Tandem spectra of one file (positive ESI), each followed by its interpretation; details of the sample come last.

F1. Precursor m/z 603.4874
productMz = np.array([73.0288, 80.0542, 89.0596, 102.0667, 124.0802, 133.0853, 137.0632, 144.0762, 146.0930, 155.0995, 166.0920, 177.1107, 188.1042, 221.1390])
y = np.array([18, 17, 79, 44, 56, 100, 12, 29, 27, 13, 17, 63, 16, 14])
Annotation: Small ions: 89.0596 C4H9O2+, 73.0288 C3H5O2+. Commonly read as 89.0596 (polyethylene glycol unit), though other structures fit. RT 5.0 min.

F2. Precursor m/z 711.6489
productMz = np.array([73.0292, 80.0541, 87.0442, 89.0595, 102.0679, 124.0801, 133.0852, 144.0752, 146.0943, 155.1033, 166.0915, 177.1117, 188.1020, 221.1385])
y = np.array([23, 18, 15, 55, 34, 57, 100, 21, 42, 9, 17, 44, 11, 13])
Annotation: Small ions: 89.0595 C4H9O2+, 87.0442 C4H7O2+. Commonly read as 89.0595 (polyethylene glycol unit), though other structures fit. RT 5.2 min.

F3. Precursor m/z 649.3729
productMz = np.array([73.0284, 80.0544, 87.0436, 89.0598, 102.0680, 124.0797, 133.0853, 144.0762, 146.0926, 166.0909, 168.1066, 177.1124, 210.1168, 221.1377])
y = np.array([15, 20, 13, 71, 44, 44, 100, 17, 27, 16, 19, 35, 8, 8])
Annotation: Small ions: 89.0598 C4H9O2+, 87.0436 C4H7O2+, 73.0284 C3H5O2+. Commonly read as 89.0598 (polyethylene glycol unit), though other structures fit. RT 5.2 min.

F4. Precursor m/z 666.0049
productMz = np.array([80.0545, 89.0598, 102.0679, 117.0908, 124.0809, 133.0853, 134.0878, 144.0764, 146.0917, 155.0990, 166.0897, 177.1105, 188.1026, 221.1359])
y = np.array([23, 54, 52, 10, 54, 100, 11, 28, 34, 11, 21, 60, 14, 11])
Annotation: Small ions: 117.0908 C6H13O2+, 89.0598 C4H9O2+. Commonly read as 89.0598 (polyethylene glycol unit), though other structures fit. RT 5.2 min.

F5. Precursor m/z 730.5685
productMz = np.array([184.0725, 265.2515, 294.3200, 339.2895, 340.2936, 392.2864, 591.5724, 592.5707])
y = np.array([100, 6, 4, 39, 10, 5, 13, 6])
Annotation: Best ion formula, uncertain: C41H81NO7P+. RT 8.6 min.
Annotated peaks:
591.5724: C39H75O3+
339.2895: C21H39O3+
265.2515: C18H33O+
184.0725: C5H15NO4P+

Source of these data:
Sample origin: Homo sapiens
MS platform: impact
Sample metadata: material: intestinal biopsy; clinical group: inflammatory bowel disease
